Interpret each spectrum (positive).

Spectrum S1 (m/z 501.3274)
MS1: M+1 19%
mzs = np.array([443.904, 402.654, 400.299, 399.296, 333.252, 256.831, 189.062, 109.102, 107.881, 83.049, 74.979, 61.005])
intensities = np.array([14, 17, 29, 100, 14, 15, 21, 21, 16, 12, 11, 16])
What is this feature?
Formula: undetermined. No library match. Elutes at 21.7 min. Energy setting: 30.

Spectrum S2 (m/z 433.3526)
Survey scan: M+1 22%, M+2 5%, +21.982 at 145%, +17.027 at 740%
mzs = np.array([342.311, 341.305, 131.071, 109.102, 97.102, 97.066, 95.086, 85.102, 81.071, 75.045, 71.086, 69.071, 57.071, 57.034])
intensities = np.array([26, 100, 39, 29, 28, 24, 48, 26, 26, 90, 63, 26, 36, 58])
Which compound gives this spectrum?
The ion is C24H49O6+. Elutes at 21.8 min. Energy setting: 30.
Peak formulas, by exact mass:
  57.034: C3H5O+
  57.071: C4H9+
  69.071: C5H9+
  71.086: C5H11+
  75.045: C3H7O2+
  81.071: C6H9+
  85.102: C6H13+
  95.086: C7H11+
  97.066: C6H9O+
  97.102: C7H13+
  109.102: C8H13+
  131.071: C6H11O3+

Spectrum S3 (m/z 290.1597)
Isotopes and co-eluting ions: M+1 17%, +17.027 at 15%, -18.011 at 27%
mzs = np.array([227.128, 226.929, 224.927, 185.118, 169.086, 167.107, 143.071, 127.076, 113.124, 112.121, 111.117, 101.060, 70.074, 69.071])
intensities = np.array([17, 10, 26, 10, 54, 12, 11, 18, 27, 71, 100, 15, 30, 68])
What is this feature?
Best ion formula, uncertain: C13H24NO6+. Elutes at 21.8 min. Energy setting: 30.
Peak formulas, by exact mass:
  69.071: C5H9+
  101.060: C5H9O2+
  111.117: C8H15+
  127.076: C7H11O2+
  143.071: C7H11O3+
  167.107: C10H15O2+
  169.086: C9H13O3+
  185.118: C10H17O3+
  227.128: C12H19O4+ (loss of CH5NO2)

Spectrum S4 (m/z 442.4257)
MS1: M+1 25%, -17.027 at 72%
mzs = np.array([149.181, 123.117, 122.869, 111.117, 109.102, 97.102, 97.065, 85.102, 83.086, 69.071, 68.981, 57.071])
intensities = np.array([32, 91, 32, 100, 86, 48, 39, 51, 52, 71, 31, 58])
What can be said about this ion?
Best ion formula, uncertain: C27H56NO3+. Elutes at 21.8 min. Energy setting: 30.
Peak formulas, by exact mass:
  57.071: C4H9+
  69.071: C5H9+
  83.086: C6H11+
  85.102: C6H13+
  97.065: C6H9O+
  97.102: C7H13+
  109.102: C8H13+
  111.117: C8H15+
  123.117: C9H15+

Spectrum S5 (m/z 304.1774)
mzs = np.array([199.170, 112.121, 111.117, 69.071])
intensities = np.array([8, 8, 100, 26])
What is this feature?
Formula: undetermined. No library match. The spectrum may be mixed. Elutes at 21.9 min. Energy setting: 30.

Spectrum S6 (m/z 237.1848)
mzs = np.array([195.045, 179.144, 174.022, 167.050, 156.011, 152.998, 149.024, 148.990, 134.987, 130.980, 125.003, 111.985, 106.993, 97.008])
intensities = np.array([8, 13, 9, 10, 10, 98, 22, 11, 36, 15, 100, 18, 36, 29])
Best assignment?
Best ion formula, uncertain: C15H25O2+. This spectrum alone may not be enough to confirm it. Some main peaks are unassigned, so the spectrum may be mixed. The spectrum may be mixed. Elutes at 21.9 min. Energy setting: 30.

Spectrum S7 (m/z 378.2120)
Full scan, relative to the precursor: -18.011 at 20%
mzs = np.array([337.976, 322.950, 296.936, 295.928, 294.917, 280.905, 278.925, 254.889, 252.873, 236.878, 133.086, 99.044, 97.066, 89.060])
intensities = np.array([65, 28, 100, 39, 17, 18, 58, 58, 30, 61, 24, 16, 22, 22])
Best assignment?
Formula: undetermined. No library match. Elutes at 21.9 min. Energy setting: 30.

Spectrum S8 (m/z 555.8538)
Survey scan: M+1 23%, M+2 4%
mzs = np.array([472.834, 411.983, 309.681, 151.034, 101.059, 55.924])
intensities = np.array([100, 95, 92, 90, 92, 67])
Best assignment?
Reads as inorganic or metal-containing ion. Elutes at 21.9 min. Energy setting: 30.

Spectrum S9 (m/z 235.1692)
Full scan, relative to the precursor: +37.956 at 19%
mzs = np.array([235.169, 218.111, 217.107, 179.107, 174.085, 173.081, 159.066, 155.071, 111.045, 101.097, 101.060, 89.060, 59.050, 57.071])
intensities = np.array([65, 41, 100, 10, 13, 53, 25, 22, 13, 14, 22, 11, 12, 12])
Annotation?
Best ion formula, uncertain: C15H23O2+. This spectrum alone may not be enough to confirm it. Some main peaks are unassigned, so the spectrum may be mixed. Elutes at 21.9 min. Energy setting: 30.

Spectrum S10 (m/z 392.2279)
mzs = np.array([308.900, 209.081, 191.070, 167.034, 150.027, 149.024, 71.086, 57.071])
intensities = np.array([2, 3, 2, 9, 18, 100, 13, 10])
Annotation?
Best ion formula, uncertain: C18H34NO8+. This spectrum alone may not be enough to confirm it. The spectrum may be mixed. Elutes at 22.0 min. Energy setting: 30.
Peak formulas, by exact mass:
  57.071: C4H9+
  71.086: C5H11+
  149.024: C8H5O3+
  167.034: C8H7O4+

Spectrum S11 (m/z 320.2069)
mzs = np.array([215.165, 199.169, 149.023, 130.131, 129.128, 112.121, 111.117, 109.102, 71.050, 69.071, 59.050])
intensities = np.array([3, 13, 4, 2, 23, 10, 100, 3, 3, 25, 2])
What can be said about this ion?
Likely formula C15H26O6 ([M+NH4]+, ion C15H30NO6+). The spectrum may be mixed. Elutes at 22.0 min. Energy setting: 30.
Peak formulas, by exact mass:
  69.071: C5H9+
  111.117: C8H15+
  129.128: C8H17O+
  149.023: C8H5O3+
  199.169: C12H23O2+

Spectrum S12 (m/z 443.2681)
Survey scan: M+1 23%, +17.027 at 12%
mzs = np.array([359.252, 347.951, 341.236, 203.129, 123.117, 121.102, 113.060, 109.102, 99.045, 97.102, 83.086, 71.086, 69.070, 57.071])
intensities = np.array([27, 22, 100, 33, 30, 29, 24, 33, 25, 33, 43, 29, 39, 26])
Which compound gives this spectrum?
Formula: undetermined. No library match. Elutes at 22.0 min. Energy setting: 30.

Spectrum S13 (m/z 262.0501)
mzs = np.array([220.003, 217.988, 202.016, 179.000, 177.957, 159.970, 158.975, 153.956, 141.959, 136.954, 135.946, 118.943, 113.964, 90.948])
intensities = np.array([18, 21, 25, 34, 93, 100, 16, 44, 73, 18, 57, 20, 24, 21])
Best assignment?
Reads as inorganic or metal-containing ion. The spectrum may be mixed. Elutes at 22.0 min. Energy setting: 30.

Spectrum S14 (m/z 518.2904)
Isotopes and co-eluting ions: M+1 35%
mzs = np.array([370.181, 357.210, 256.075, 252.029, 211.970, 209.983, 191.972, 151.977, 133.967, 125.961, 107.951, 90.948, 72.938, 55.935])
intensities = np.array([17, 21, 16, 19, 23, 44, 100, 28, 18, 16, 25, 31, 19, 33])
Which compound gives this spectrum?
Formula: undetermined. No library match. Elutes at 22.1 min. Energy setting: 30.

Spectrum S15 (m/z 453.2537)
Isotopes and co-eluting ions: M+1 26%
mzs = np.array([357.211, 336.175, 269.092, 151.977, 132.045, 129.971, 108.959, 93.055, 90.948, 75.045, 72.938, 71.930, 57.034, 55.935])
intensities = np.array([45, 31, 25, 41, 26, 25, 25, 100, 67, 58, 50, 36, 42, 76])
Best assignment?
Formula: undetermined. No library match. Elutes at 22.1 min. Energy setting: 30.

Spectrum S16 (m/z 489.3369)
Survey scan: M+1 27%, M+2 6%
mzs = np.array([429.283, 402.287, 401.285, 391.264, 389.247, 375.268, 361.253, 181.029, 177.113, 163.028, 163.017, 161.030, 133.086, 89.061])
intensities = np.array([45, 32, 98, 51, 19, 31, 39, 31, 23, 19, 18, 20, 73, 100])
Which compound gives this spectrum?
Formula: undetermined. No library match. Elutes at 22.1 min. Energy setting: 30.

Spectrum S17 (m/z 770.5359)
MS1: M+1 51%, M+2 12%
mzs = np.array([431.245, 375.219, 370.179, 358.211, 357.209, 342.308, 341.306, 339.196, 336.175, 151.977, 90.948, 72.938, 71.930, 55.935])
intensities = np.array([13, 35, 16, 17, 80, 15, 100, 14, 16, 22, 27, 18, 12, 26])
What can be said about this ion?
Formula: undetermined. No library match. Elutes at 22.2 min. Energy setting: 30.

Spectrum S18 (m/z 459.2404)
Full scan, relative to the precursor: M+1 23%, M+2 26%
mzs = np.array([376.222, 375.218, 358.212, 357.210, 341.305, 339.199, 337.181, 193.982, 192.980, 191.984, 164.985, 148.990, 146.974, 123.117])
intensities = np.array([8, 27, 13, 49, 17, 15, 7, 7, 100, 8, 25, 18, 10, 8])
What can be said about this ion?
Formula: undetermined. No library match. Elutes at 22.2 min. Energy setting: 30.

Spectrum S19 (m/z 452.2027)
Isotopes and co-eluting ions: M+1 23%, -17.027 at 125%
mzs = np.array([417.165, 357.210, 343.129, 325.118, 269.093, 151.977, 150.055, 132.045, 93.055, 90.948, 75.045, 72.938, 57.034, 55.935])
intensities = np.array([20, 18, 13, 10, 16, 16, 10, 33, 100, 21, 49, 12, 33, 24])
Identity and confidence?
Likely formula C21H26N2O8 ([M+NH4]+, ion C21H30N3O8+). Elutes at 22.2 min. Energy setting: 30.
Peak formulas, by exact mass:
  57.034: C3H5O+
  75.045: C3H7O2+
  93.055: C3H9O3+
  132.045: C8H6NO+
  150.055: C8H8NO2+
  343.129: C18H19N2O5+
Structure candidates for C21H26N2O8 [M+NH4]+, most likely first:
  O=C(Nc1ccc(Cc2ccc(NC(=O)OCC(O)CO)cc2)cc1)OCC(O)CO (in silico) 0.21
  O=C(Nc1ccc(Cc2ccc(NC(=O)OC(CO)CO)cc2)cc1)OC(CO)CO 0.06
  none of these 0.73

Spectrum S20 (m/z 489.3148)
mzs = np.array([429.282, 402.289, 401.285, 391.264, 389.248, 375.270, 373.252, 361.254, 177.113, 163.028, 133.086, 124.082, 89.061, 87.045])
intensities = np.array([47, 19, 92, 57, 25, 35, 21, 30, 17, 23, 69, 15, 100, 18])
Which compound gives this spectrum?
Formula: undetermined. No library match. The spectrum may be mixed. Elutes at 22.2 min. Energy setting: 30.

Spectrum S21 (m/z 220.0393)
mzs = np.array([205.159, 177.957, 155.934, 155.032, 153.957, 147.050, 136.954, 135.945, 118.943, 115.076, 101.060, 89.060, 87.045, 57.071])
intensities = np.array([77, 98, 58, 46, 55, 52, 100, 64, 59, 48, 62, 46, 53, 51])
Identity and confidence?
Reads as iron adduct ion (FeC7H16O4+). Elutes at 22.4 min. Energy setting: 30.

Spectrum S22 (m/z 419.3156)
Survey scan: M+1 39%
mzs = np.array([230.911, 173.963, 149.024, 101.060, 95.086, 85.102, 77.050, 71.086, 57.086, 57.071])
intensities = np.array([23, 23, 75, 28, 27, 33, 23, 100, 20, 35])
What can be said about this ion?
Likely formula C26H42O4 ([M+H]+, ion C26H43O4+). Likely class: Benzene and substituted derivatives. Elutes at 22.4 min. Energy setting: 30.
Peak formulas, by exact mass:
  57.071: C4H9+
  71.086: C5H11+
  85.102: C6H13+
  95.086: C7H11+
  101.060: C5H9O2+
  149.024: C8H5O3+
Structure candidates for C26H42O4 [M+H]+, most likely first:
  Diisononyl phthalate, CC(C)CCCCCCOC(=O)c1ccccc1C(=O)OCCCCCCC(C)C 0.30
  Bis(3,5,5-trimethylhexyl) phthalate, CC(CCOC(=O)c1ccccc1C(=O)OCCC(C)CC(C)(C)C)CC(C)(C)C 0.05
  bis(2,4-dimethylheptyl) benzene-1,2-dicarboxylate, CCCC(C)CC(C)COC(=O)c1ccccc1C(=O)OCC(C)CC(C)CCC 0.03
  none of these 0.62

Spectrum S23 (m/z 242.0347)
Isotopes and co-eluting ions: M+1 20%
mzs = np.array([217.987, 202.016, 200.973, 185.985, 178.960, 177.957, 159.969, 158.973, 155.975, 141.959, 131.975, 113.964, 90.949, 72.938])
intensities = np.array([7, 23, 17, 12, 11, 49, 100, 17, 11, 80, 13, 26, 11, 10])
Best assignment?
Reads as inorganic or metal-containing ion. Elutes at 22.5 min. Energy setting: 30.

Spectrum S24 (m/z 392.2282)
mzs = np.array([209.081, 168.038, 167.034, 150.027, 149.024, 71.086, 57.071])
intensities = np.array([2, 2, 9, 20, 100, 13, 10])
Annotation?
Best ion formula, uncertain: C18H34NO8+. This spectrum alone may not be enough to confirm it. The spectrum may be mixed. Elutes at 22.6 min. Energy setting: 30.
Peak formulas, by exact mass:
  57.071: C4H9+
  71.086: C5H11+
  149.024: C8H5O3+
  167.034: C8H7O4+

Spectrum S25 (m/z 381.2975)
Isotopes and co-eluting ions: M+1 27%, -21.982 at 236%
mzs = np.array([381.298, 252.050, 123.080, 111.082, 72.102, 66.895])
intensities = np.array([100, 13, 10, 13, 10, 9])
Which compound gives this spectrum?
The ion is C21H42NaO4+. Another ion of the same compound would help confirm this. Elutes at 22.6 min. Energy setting: 30.

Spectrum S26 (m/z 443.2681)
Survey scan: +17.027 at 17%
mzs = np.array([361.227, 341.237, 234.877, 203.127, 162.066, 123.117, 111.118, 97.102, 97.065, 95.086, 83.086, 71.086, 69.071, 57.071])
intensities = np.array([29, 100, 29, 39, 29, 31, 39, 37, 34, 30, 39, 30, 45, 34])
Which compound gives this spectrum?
Formula: undetermined. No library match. Elutes at 22.7 min. Energy setting: 30.

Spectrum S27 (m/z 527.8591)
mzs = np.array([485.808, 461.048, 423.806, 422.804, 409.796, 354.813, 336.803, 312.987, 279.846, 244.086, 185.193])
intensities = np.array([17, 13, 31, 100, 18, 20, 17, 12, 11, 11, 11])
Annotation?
Reads as inorganic or metal-containing ion. Elutes at 22.8 min. Energy setting: 30.

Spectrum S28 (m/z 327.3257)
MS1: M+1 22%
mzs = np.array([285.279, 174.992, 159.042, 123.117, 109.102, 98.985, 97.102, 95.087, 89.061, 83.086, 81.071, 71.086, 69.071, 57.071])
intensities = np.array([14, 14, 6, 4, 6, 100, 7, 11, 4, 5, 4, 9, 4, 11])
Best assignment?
Likely formula C21H42O2 ([M+H]+, ion C21H43O2+). Some main peaks are unassigned, so the spectrum may be mixed. Elutes at 22.8 min. Energy setting: 30.

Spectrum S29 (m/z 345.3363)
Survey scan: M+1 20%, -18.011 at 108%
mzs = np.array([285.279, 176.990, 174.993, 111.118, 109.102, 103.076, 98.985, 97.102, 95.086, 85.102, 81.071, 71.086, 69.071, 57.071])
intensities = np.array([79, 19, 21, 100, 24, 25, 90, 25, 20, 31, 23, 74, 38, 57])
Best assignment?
Likely formula C21H44O3 ([M+H]+, ion C21H45O3+). Elutes at 22.8 min. Energy setting: 30.
Peak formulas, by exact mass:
  57.071: C4H9+
  69.071: C5H9+
  71.086: C5H11+
  81.071: C6H9+
  85.102: C6H13+
  95.086: C7H11+
  97.102: C7H13+
  103.076: C5H11O2+
  109.102: C8H13+
  111.118: C8H15+

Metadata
Study organism: Reticulitermes speratus
Mass spectrometer: Q Exactive
Sample: tissue: Queen food; organism: Reticulitermes speratus; isolate: QF_MT552
Repository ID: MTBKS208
